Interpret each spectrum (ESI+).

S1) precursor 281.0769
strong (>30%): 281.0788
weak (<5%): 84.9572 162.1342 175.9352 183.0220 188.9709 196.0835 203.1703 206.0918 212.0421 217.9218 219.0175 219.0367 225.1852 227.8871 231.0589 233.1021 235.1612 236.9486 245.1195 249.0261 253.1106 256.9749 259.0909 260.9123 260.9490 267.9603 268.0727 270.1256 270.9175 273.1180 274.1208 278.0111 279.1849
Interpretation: Best ion formula, uncertain: C15H14NaO4+. A better scan would help confirm this. RT 5.8 min.

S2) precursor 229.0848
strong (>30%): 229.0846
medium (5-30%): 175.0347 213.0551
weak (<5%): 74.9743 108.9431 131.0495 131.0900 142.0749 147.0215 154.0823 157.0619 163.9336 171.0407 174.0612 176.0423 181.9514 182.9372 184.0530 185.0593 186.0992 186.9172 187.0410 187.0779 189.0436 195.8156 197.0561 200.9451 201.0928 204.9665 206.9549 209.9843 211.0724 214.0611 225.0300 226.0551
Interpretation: Best ion formula, uncertain: C14H13O3+. RT 5.9 min.

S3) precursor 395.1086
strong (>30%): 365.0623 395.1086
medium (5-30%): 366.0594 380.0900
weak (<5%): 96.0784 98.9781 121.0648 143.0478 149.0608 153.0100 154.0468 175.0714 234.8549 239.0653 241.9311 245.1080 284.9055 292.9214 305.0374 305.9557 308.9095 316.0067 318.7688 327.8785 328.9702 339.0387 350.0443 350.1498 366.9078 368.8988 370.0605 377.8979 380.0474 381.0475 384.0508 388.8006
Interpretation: Best ion formula, uncertain: C20H20NaO7+. RT 5.7 min.
Peaks:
  395.1086 C20H20NaO7+ precursor
  365.0623 C18H14NaO7+ (C2H6 lost)
  175.0714 C9H12NaO2+
  149.0608 C9H9O2+
  121.0648 C8H9O+

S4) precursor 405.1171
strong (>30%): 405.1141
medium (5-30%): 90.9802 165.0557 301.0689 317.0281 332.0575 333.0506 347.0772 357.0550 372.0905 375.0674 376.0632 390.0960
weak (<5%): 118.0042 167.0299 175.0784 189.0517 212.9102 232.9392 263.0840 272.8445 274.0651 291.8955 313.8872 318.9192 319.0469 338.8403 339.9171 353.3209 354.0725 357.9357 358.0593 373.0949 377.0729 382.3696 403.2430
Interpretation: Likely formula C20H20O9 ([M+H]+, ion C20H21O9+). RT 5.9 min.

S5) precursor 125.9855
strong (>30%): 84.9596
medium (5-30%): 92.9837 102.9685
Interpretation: Reads as calcium adduct ion (CaC3H4NO2+). A better scan would help confirm this. RT 6.2 min.

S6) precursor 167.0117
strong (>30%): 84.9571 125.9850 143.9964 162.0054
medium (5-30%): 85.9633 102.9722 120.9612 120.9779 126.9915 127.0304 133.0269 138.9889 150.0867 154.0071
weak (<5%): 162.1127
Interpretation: Reads as inorganic or metal-containing ion. RT 6.4 min.

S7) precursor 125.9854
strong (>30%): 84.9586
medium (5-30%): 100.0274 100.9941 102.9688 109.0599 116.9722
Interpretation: Reads as calcium adduct ion (CaC3H4NO2+). A better scan would help confirm this. RT 5.7 min.

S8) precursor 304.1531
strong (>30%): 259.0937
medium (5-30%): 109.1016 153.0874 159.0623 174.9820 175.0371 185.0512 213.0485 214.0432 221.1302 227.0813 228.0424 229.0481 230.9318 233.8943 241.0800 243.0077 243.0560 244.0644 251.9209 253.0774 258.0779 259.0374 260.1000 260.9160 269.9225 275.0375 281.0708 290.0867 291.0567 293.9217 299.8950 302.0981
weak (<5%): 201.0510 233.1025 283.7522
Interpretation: Best ion formula, uncertain: C17H22NO4+. A better scan would help confirm this. Much of the strong signal is not assigned to this ion. RT 5.8 min.

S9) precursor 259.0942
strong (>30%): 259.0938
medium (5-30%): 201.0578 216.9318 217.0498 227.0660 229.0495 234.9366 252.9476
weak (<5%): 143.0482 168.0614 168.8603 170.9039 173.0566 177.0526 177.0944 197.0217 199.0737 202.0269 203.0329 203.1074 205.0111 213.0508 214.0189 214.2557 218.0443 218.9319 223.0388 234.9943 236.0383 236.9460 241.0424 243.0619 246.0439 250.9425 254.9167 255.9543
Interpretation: Ion formula C15H15O4+; adduct and structure open. A better scan would help confirm this. RT 5.7 min.

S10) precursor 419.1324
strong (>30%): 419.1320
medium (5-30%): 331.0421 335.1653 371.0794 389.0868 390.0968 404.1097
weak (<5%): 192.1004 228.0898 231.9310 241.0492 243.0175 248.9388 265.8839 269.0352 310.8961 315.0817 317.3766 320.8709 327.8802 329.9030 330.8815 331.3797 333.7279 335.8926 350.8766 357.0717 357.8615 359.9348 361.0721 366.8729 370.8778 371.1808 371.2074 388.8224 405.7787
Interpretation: Best ion formula, uncertain: C21H23O9+. RT 6.3 min.

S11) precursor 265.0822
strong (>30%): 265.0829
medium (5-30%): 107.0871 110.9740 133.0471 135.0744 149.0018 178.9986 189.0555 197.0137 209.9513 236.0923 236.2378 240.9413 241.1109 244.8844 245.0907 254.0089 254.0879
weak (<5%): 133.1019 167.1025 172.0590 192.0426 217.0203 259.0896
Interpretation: Best ion formula, uncertain: C15H14NaO3+. This ion alone may not settle the call. RT 6.1 min.

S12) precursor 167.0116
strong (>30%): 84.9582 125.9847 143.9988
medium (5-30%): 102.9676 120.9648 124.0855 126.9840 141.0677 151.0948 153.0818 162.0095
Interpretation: Reads as inorganic or metal-containing ion. RT 5.8 min.

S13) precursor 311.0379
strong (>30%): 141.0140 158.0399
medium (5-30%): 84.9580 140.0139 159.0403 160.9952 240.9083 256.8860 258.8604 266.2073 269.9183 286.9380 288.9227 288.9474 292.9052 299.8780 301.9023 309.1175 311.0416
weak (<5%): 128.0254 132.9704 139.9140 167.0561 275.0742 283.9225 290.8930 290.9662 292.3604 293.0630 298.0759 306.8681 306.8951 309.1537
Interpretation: [M+H]+ of C14H9ClF2N2O2; best candidate, uncertain: Diflubenzuron, O=C(NC(=O)c1c(F)cccc1F)Nc1ccc(Cl)cc1. RT 6.2 min.
Peaks:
  311.0416 C14H10ClF2N2O2+ precursor
  160.9952 C7H4ClF2+
  128.0254 C6H7ClN+
Candidates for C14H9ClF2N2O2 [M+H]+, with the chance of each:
  Diflubenzuron, O=C(NC(=O)c1c(F)cccc1F)Nc1ccc(Cl)cc1 58%
  N-[(4-chlorophenyl)carbamoyl]-2,4-difluorobenzamide, O=C(NC(=O)c1ccc(F)cc1F)Nc1ccc(Cl)cc1 4%
  none of these 38%

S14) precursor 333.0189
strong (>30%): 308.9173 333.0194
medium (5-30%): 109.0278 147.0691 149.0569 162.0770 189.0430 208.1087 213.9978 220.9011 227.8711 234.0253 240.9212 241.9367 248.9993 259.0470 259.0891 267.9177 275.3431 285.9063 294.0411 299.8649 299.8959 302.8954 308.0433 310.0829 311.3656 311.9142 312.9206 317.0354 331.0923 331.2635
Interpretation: Ion formula C14H9ClF2N2NaO2+; adduct and structure open. This ion alone may not settle the call. Much of the strong signal is not assigned to this ion. RT 6.2 min.

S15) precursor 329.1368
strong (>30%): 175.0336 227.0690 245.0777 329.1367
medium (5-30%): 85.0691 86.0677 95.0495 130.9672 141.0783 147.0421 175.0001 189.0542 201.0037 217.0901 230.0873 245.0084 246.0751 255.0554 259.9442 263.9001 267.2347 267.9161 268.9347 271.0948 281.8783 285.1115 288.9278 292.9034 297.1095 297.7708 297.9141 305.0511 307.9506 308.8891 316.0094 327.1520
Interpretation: Best ion formula, uncertain: C19H21O5+. A better scan would help confirm this. Much of the strong signal is not assigned to this ion. RT 5.9 min.

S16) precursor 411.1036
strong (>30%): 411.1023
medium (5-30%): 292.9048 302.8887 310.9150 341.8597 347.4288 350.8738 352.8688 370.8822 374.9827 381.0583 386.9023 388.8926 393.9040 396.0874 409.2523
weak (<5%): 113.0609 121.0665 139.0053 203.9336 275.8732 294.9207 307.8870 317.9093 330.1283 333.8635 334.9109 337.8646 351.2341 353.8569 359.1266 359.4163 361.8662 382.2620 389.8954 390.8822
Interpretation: Best ion formula, uncertain: C20H20NaO8+. A better scan would help confirm this. RT 6.0 min.

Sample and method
Organism: Citrus sinensis
Acquired on: maXis 4G
Preparation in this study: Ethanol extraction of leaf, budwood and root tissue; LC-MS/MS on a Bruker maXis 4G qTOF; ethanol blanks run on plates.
Material: Budwood
Disease rating: 3
Setting: orchard grove
Genotype: rootstock Cleopatra Mandarin
Strain: Temple scion
Extract: ethanol
Dataset: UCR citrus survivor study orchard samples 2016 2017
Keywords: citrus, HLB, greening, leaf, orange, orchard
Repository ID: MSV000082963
